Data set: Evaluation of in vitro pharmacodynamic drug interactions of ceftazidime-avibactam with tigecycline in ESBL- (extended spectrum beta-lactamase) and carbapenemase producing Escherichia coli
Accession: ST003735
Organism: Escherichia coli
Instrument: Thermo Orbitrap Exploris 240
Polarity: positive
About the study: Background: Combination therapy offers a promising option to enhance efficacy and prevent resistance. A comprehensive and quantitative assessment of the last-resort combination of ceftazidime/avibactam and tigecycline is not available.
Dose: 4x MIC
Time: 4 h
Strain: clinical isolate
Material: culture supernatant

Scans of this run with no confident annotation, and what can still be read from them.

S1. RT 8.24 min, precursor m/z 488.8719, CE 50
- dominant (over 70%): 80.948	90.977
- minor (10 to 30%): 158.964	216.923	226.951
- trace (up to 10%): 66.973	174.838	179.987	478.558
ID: Reads as inorganic or metal-containing ion.

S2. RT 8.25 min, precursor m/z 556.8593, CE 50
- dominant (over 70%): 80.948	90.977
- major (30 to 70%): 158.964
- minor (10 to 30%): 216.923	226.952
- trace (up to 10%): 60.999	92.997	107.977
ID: Reads as inorganic or metal-containing ion.

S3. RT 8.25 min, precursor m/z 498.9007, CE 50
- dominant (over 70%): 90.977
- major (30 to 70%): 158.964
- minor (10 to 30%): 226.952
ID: Likely salt cluster ion: C7H3O10F6Na6+.

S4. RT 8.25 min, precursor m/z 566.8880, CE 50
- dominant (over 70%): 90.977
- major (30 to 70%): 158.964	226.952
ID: Reads as inorganic or metal-containing ion.

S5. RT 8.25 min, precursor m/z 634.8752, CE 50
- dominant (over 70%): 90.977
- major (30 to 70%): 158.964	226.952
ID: Reads as inorganic or metal-containing ion.

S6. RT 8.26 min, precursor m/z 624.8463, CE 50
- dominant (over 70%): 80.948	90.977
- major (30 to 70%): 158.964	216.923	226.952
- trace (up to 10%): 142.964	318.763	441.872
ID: Reads as inorganic or metal-containing ion.

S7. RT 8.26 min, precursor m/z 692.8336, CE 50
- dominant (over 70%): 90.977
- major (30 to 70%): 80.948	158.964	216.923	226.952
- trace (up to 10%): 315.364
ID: Reads as inorganic or metal-containing ion.

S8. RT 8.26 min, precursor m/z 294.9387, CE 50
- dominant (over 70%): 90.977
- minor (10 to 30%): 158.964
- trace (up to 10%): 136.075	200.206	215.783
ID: Reads as inorganic or metal-containing ion.

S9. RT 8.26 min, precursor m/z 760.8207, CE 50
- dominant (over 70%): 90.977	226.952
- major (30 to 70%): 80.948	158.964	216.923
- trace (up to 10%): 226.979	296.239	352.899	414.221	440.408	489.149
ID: Likely salt cluster ion: C10H10O20ClNa12+.

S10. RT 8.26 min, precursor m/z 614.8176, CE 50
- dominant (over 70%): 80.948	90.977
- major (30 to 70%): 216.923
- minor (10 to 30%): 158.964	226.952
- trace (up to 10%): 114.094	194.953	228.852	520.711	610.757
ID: Reads as inorganic or metal-containing ion.

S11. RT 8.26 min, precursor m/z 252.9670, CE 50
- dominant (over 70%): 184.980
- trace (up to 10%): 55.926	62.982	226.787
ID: Reads as inorganic or metal-containing ion.

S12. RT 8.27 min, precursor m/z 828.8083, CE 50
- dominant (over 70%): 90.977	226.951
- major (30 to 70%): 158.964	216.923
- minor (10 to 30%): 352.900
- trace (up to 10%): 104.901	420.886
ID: Likely salt cluster ion: C11H11O22ClNa13+.

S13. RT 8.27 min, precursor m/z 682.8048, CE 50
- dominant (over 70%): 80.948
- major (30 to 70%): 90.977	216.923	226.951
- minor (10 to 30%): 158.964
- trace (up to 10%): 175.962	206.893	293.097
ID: Reads as inorganic or metal-containing ion.

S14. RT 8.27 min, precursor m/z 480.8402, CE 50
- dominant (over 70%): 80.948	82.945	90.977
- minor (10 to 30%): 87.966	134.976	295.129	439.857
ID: Reads as inorganic or metal-containing ion.

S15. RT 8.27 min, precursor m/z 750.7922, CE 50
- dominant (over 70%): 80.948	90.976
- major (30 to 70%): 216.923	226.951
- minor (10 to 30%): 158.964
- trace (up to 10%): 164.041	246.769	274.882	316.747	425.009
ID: Likely salt cluster ion: C9H9O18Cl2Na12+.

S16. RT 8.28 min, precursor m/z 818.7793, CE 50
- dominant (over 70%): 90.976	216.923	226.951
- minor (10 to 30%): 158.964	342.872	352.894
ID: Likely salt cluster ion: C10H10O20Cl2Na13+.

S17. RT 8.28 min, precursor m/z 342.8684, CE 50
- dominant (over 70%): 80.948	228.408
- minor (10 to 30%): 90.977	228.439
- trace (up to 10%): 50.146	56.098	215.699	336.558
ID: Reads as inorganic or metal-containing ion.

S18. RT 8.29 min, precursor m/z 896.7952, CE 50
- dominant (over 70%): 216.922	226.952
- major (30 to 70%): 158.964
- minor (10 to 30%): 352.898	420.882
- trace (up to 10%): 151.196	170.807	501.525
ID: Likely salt cluster ion: C12H12O24ClNa14+.

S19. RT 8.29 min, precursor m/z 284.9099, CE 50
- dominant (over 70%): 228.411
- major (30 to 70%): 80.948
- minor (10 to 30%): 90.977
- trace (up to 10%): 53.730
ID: Likely salt cluster ion: C3H3O6ClNa5+.

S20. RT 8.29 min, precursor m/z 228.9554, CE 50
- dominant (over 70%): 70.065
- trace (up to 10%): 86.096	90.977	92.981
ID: Reads as inorganic or metal-containing ion. This scan alone may not settle the call. The spectrum may be mixed.

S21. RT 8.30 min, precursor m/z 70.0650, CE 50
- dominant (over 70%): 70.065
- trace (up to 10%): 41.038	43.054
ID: Ion formula C4H8N+; adduct and structure open.
Peaks:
70.065 C4H8N+ (precursor)
43.054 C3H7+ (loss of HCN)
41.038 C3H5+ (loss of CH3N)

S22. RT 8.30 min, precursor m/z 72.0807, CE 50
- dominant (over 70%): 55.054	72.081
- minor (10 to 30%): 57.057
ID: Ion formula C4H10N+; adduct and structure open. May be an in-source fragment.
Peaks:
72.081 C4H10N+ (precursor)
55.054 C4H7+ (loss of NH3)

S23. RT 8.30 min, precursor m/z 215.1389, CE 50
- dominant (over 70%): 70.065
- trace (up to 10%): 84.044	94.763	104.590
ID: Best ion formula, uncertain: C10H19N2O3+. Class: Carboxylic acids and derivatives.
Peaks:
70.065 C4H8N+

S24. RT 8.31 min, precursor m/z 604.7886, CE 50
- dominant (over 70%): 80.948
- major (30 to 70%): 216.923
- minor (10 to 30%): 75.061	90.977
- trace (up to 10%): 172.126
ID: Reads as inorganic or metal-containing ion.

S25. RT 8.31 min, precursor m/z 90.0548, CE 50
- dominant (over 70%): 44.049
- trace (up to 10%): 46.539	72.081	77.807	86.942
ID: Ion C3H8NO2+, likely [M+H]+ of C3H7NO2; structure open.
Peaks:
44.049 C2H6N+ (loss of CH2O2)
Chance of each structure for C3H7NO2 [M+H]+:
Alanine, CC(N)C(=O)O, p=0.34
Sarcosine, CNCC(=O)O, p=0.04
beta-Alanine, NCCC(=O)O, p=0.03
not listed, p=0.59

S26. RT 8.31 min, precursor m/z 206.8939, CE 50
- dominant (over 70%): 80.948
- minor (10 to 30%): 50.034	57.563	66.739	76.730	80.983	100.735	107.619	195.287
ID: Likely salt cluster ion: CHO2Cl2Na4+. This scan alone may not settle the call.

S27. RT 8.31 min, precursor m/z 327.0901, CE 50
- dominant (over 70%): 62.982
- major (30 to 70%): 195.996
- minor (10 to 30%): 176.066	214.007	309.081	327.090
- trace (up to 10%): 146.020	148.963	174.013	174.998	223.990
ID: Best ion formula, uncertain: C12H21N2NaO3PS+. This ion alone may not settle the call.

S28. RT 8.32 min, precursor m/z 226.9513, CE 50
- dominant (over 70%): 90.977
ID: Likely salt cluster ion: C3HO4F3Na3+. This scan alone may not settle the call.

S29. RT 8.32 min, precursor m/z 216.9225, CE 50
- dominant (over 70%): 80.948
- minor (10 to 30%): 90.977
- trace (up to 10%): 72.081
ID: Likely salt cluster ion: C2O2ClF3Na3+.
